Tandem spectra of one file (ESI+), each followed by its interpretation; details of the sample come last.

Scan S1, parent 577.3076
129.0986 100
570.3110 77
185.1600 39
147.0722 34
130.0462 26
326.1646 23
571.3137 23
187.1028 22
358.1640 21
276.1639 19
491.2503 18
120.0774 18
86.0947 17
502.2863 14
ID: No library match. No confident formula. Low-mass fragments fit 86.0947 C5H12N+. Possible markers: 86.0947 (leucine or isoleucine immonium). Eluted at 3.4 min.

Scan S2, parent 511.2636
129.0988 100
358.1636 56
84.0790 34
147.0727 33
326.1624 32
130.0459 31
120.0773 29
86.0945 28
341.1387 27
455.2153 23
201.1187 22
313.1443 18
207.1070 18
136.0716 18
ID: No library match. No confident formula. Low-mass fragments fit 86.0945 C5H12N+, 84.0790 C5H10N+. Possible markers: 86.0945 (leucine or isoleucine immonium), 84.0790 (lysine or pipecolate immonium). Eluted at 3.4 min.

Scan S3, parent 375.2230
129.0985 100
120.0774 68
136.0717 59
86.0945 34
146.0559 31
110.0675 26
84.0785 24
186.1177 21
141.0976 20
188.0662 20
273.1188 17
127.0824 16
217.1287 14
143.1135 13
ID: Tentative composition C16H31N4O6+. The call may need more than this one scan. Eluted at 3.4 min.
Annotated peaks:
- m/z 273.1188 C10H17N4O5+
- m/z 217.1287 C8H17N4O3+
- m/z 188.0662 C6H10N3O4+
- m/z 146.0559 C4H8N3O3+
- m/z 86.0945 C5H12N+
- m/z 84.0785 C5H10N+

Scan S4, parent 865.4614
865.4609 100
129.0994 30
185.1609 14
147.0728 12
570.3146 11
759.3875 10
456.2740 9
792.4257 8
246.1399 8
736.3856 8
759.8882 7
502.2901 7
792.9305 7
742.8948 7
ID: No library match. No confident formula. Eluted at 3.4 min.

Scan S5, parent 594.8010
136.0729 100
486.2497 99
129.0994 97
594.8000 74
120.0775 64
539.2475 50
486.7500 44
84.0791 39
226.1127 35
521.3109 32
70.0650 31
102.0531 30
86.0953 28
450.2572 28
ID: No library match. No confident formula. Low-mass fragments fit 102.0531 C4H8NO2+, 86.0953 C5H12N+, 84.0791 C5H10N+, 70.0650 C4H8N+. Possible markers: 86.0953 (leucine or isoleucine immonium), 84.0791 (lysine or pipecolate immonium), 70.0650 (proline immonium). Eluted at 3.4 min.

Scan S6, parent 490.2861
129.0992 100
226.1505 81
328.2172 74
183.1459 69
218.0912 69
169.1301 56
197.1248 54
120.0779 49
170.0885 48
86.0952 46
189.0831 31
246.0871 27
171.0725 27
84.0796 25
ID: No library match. No confident formula. Low-mass fragments fit 86.0952 C5H12N+, 84.0796 C5H10N+. Possible markers: 86.0952 (leucine or isoleucine immonium), 84.0796 (lysine or pipecolate immonium). Eluted at 3.4 min.

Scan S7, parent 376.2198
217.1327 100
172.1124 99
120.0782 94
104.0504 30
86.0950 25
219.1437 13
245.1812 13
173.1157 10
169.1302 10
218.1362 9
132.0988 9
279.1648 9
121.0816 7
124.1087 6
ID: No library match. No confident formula. Low-mass fragments fit 86.0950 C5H12N+. Possible markers: 86.0950 (leucine or isoleucine immonium). Eluted at 3.4 min.

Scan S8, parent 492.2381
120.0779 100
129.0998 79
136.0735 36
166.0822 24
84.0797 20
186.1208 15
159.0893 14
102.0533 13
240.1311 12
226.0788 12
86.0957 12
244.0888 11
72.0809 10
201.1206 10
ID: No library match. No confident formula. Low-mass fragments fit 102.0533 C4H8NO2+, 86.0957 C5H12N+, 84.0797 C5H10N+, 72.0809 C4H10N+. Possible markers: 84.0797 (lysine or pipecolate immonium). Eluted at 3.4 min.

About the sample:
Sample origin: Solanum tuberosum
Instrument: maXis
Study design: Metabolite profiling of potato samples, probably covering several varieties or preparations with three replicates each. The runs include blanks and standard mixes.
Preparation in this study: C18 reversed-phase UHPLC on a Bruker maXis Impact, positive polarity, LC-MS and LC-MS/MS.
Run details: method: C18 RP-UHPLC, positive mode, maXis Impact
Data set: Food potato 2018
Tags: Food, potato
